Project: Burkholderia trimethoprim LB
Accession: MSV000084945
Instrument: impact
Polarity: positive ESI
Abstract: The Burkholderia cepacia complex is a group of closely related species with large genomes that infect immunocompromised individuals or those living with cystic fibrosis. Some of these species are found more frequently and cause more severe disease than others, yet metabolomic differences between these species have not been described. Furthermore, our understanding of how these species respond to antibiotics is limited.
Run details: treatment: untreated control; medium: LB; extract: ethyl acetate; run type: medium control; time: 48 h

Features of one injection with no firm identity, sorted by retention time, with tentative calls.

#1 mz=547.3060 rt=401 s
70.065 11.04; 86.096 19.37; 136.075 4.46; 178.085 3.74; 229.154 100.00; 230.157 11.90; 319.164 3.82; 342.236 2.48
By mass alone: 86.096 C5H12N+, 70.065 C4H8N+. Possible markers: 86.096 (leucine or isoleucine immonium).

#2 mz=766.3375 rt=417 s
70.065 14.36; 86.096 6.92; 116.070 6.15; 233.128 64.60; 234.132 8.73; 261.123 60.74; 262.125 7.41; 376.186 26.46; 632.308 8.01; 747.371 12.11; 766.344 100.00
By mass alone: 116.070 C5H10NO2+, 86.096 C5H12N+, 70.065 C4H8N+. Possible markers: 70.065 (proline immonium).

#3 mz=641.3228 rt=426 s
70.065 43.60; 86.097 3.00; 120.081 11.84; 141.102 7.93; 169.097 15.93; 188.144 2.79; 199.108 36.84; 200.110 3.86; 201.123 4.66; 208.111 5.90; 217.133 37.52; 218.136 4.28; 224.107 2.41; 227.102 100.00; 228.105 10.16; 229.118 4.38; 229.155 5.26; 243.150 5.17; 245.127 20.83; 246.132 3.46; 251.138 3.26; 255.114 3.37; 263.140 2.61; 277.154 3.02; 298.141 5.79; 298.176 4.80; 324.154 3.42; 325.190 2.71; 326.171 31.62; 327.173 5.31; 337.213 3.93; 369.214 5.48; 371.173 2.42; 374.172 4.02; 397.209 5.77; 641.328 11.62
By mass alone: 120.081 C8H10N+, 70.065 C4H8N+. Possible markers: 70.065 (proline immonium).

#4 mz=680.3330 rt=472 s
70.065 6.22 C4H8N+; 116.071 7.84 C5H10NO2+; 119.049 9.38 C8H7O+; 166.085 6.20 C9H12NO2+; 183.148 24.68 C10H19N2O+; 184.151 3.48; 211.143 11.35 C11H19N2O2+; 214.060 3.89; 229.152 4.91; 232.071 4.50 C11H10N3O3+; 242.056 6.73 C12H8N3O3+; 260.066 12.10; 264.157 3.76; 283.118 4.01; 309.135 6.89; 326.207 18.55; 327.145 100.00; 327.207 4.98 C20H27N2O2+; 328.147 17.77; 355.140 26.88; 356.142 5.87; 565.275 10.52; 662.333 6.60 C34H44N7O7+; 680.339 21.41 C34H46N7O8+ (precursor)
Tentative composition C34H46N7O8+. Confidence 0.58.

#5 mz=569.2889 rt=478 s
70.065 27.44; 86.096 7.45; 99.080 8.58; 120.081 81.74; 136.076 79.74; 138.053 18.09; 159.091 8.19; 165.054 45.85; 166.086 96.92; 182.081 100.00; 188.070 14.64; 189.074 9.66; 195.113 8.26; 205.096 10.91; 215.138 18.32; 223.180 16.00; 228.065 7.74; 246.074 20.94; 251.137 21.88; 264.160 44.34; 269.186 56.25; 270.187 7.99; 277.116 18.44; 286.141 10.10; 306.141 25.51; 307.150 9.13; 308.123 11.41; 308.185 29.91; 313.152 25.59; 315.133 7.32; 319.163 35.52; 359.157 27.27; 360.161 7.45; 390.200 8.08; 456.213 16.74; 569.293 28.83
By mass alone: 120.081 C8H10N+, 86.096 C5H12N+, 70.065 C4H8N+. Possible markers: 120.081 (phenylalanine immonium), 70.065 (proline immonium).

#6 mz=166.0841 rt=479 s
77.038 4.82 C6H5+; 79.054 3.82; 91.054 4.24 C7H7+; 93.070 4.47 C7H9+; 103.054 38.16 C8H7+; 120.080 100.00 C8H10N+; 121.085 11.07; 140.049 4.63; 166.086 6.33 C9H12NO2+ (precursor)
Likely formula C9H11NO2 ([M+H]+, ion C9H12NO2+). Confidence 0.88.
Candidates for C9H11NO2 [M+H]+, with the chance of each: 0.15 Phenylalanine, NC(Cc1ccccc1)C(=O)O; 0.85 something else

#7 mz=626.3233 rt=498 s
70.065 48.02 C4H8N+; 86.097 4.03 C5H12N+; 116.070 28.93 C5H10NO2+; 183.149 86.43 C10H19N2O+; 184.153 7.51; 188.045 44.65 C9H6N3O2+; 189.048 5.28; 206.056 18.14 C9H8N3O3+; 211.144 39.11 C11H19N2O2+; 212.147 4.65; 229.154 8.95 C11H21N2O3+; 273.134 100.00; 274.136 15.80; 301.129 28.05; 302.133 4.92; 326.207 57.86; 327.211 11.14; 398.181 18.97; 399.183 5.26; 485.223 4.64 C26H33N2O7+; 511.266 30.66; 512.271 9.23; 626.328 13.42 C31H44N7O7+ (precursor)
Likely formula C31H43N7O7 ([M+H]+, ion C31H44N7O7+). Confidence 0.81.

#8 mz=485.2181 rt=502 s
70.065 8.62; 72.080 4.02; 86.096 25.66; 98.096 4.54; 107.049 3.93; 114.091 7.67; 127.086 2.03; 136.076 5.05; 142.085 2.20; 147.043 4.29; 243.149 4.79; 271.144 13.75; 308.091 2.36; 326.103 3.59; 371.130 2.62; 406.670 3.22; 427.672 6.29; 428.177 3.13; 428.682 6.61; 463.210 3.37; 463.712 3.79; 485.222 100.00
By mass alone: 98.096 C6H12N+, 86.096 C5H12N+, 72.080 C4H10N+, 70.065 C4H8N+. Possible markers: 86.096 (leucine or isoleucine immonium), 70.065 (proline immonium).
